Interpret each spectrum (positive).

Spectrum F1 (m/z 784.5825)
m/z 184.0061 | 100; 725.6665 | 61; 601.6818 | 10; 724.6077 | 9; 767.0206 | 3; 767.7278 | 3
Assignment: Ion formula probably C44H83NO8P+. Likely class: Glycerophospholipids. Confidence 0.71. tR 4859 s.

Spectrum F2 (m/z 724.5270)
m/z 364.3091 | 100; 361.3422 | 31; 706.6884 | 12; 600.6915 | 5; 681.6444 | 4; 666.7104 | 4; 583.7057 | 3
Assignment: Ion formula C41H75NO7P+; adduct and structure open. Likely class: Glycerophospholipids. This scan alone may not settle the call. Confidence 0.98. tR 4874 s.

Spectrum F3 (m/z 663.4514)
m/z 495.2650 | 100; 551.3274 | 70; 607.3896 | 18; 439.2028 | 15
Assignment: [M+H]+ of C42H63O4P, probably Tris(2,4-di-tert-butylphenyl)phosphate, CC(C)(C)c1ccc(OP(=O)(Oc2ccc(C(C)(C)C)cc2C(C)(C)C)Oc2ccc(C(C)(C)C)cc2C(C)(C)C)c(C(C)(C)C)c1. Likely class: Organic phosphoric acids and derivatives. Confidence 0.80. tR 4827 s.
Fragment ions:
607.3896 C38H56O4P+ (loss of C4H8)
551.3274 C34H48O4P+
495.2650 C30H40O4P+
439.2028 C26H32O4P+
Candidates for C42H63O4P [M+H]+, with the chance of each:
Tris(2,4-di-tert-butylphenyl)phosphate, CC(C)(C)c1ccc(OP(=O)(Oc2ccc(C(C)(C)C)cc2C(C)(C)C)Oc2ccc(C(C)(C)C)cc2C(C)(C)C)c(C(C)(C)C)c1 0.80
tris(3,5-ditert-butylphenyl) phosphate, CC(C)(C)c1cc(OP(=O)(Oc2cc(C(C)(C)C)cc(C(C)(C)C)c2)Oc2cc(C(C)(C)C)cc(C(C)(C)C)c2)cc(C(C)(C)C)c1 0.04
not listed 0.16

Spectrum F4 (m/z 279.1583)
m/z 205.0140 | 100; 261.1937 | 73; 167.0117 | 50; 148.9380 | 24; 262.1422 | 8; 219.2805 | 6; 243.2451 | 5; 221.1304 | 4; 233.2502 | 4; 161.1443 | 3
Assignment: Ion formula C16H23O4+; adduct and structure open. This scan alone may not settle the call. Much of the strong signal is not assigned to this ion. tR 4822 s.

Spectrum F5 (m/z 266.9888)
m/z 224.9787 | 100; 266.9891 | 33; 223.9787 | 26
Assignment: Likely inorganic or metal-containing ion. Confidence 0.80. tR 4879 s.

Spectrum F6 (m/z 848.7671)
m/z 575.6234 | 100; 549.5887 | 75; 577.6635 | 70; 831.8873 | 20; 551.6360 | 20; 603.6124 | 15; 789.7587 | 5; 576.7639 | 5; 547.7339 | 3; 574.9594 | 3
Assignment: Ion formula probably C53H102NO6+. tR 4852 s.

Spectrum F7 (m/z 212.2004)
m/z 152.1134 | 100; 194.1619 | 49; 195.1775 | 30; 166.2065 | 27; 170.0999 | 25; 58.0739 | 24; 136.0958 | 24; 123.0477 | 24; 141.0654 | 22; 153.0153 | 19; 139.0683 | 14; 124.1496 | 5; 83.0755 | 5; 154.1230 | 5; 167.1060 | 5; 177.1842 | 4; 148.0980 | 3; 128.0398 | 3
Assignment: Ion formula probably C13H26NO+. Much of the strong signal is not assigned to this ion. tR 4863 s.

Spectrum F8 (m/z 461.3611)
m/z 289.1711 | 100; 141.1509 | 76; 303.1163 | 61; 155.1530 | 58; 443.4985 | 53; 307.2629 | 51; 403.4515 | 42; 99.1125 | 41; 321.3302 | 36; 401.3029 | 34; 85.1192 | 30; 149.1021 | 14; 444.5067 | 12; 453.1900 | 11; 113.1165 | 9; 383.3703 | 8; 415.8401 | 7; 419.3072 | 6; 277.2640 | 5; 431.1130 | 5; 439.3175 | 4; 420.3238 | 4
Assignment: Ion formula C29H49O4+; adduct and structure open. This scan alone may not settle the call. Much of the strong signal is not assigned to this ion. tR 4854 s.

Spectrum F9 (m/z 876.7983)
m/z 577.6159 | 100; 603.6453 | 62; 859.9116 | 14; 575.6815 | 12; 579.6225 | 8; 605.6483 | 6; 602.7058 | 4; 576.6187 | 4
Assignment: Ion formula C55H106NO6+; adduct and structure open. Likely class: Glycerolipids. This scan alone may not settle the call. Confidence 0.98. tR 4901 s.
Fragment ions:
603.6453 C42H83O+

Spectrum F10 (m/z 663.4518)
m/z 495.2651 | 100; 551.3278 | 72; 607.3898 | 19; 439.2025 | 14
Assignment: [M+H]+ of C42H63O4P, probably Tris(2,4-di-tert-butylphenyl)phosphate, CC(C)(C)c1ccc(OP(=O)(Oc2ccc(C(C)(C)C)cc2C(C)(C)C)Oc2ccc(C(C)(C)C)cc2C(C)(C)C)c(C(C)(C)C)c1. Likely class: Organic phosphoric acids and derivatives. Confidence 0.80. tR 4888 s.
Fragment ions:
607.3898 C38H56O4P+ (loss of C4H8)
551.3278 C34H48O4P+
495.2651 C30H40O4P+
439.2025 C26H32O4P+
Candidates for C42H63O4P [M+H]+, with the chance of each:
Tris(2,4-di-tert-butylphenyl)phosphate, CC(C)(C)c1ccc(OP(=O)(Oc2ccc(C(C)(C)C)cc2C(C)(C)C)Oc2ccc(C(C)(C)C)cc2C(C)(C)C)c(C(C)(C)C)c1 0.80
tris(3,5-ditert-butylphenyl) phosphate, CC(C)(C)c1cc(OP(=O)(Oc2cc(C(C)(C)C)cc(C(C)(C)C)c2)Oc2cc(C(C)(C)C)cc(C(C)(C)C)c2)cc(C(C)(C)C)c1 0.04
not listed 0.16

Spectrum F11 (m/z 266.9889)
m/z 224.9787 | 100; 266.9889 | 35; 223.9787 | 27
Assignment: Likely inorganic or metal-containing ion. Confidence 0.80. tR 4817 s.

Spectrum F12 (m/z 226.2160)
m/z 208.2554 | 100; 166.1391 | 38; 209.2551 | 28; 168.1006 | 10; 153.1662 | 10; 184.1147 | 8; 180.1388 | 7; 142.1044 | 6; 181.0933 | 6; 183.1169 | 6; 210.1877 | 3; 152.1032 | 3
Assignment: Ion formula probably C14H28NO+. This ion alone may not settle the call. Much of the strong signal is not assigned to this ion. tR 4850 s.

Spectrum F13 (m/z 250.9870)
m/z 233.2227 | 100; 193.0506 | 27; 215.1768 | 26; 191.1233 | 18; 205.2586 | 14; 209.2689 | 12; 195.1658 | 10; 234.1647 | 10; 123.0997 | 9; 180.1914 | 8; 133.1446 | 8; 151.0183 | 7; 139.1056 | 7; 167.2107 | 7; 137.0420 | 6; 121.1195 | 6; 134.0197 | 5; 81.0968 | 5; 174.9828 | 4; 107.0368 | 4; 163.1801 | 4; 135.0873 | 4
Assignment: Likely inorganic or metal-containing ion. This scan alone may not settle the call. Confidence 0.78. tR 4893 s.

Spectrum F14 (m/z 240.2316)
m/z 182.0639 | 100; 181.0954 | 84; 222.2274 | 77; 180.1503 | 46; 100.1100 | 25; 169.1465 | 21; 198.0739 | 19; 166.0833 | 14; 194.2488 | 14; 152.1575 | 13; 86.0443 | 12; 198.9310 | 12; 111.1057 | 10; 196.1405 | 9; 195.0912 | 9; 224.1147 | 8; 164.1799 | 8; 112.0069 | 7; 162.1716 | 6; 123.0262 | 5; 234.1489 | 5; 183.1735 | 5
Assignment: Ion formula probably C15H30NO+. Much of the strong signal is not assigned to this ion. tR 4891 s.

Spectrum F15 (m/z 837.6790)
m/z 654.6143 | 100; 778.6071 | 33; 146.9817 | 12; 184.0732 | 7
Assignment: Probably SM 42:1;O2, C47H95N2O6P, as [M+Na]+. Confidence 0.83. tR 4865 s.
Fragment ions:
778.6071 C44H86NNaO6P+ (loss of C3H9N)
146.9817 C2H5NaO4P+

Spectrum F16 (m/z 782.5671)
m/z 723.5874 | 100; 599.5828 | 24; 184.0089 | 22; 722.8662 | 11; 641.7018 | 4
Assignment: Ion formula probably C44H81NO8P+. Much of the strong signal is not assigned to this ion. tR 4843 s.

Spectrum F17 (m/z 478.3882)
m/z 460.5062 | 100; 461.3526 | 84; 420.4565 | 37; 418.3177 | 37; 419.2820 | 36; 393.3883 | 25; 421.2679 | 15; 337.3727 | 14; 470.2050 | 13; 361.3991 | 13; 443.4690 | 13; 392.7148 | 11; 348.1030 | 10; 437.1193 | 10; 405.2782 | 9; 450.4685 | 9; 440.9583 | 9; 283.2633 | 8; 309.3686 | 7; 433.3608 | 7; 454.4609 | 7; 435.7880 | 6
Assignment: Ion formula probably C29H52NO4+. This scan alone may not settle the call. Much of the strong signal is not assigned to this ion. tR 4905 s.

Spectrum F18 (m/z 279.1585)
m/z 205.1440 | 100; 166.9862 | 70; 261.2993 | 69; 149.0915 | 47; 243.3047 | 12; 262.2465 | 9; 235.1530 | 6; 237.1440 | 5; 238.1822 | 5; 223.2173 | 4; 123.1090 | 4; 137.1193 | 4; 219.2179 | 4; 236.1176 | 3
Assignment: Ion formula probably C16H23O4+. Much of the strong signal is not assigned to this ion. tR 4884 s.

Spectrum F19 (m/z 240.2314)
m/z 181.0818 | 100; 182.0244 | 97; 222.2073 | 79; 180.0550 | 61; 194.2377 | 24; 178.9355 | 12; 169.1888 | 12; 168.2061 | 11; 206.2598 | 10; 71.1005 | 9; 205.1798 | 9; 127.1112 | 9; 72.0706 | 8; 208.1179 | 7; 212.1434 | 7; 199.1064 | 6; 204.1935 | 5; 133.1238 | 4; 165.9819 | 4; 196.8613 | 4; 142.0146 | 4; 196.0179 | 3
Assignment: Ion formula probably C15H30NO+. Much of the strong signal is not assigned to this ion. tR 4830 s.

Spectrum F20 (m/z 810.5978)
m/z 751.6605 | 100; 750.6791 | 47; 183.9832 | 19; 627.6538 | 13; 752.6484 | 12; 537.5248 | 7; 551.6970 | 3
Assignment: Ion formula probably C46H85NO8P+. Much of the strong signal is not assigned to this ion. tR 4829 s.

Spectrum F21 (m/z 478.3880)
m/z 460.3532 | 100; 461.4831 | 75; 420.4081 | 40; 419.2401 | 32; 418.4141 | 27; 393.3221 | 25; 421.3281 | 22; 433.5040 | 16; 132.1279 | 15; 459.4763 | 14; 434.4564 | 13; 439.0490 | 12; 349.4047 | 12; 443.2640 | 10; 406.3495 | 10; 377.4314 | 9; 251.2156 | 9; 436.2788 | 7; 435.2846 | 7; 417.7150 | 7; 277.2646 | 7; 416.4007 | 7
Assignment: Ion formula probably C29H52NO4+. Much of the strong signal is not assigned to this ion. tR 4847 s.

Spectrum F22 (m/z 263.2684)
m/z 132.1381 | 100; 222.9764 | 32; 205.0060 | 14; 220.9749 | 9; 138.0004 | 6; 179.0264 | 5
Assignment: Ion formula probably C14H35N2O2+. Confidence 0.81. tR 4859 s.
Fragment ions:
132.1381 C7H18NO+

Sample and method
Species: Papio anubis
Mass spectrometer: LTQ Orbitrap Velos (Thermo Scientific)
Sample metadata: material: fetal cardiac tissue
Title: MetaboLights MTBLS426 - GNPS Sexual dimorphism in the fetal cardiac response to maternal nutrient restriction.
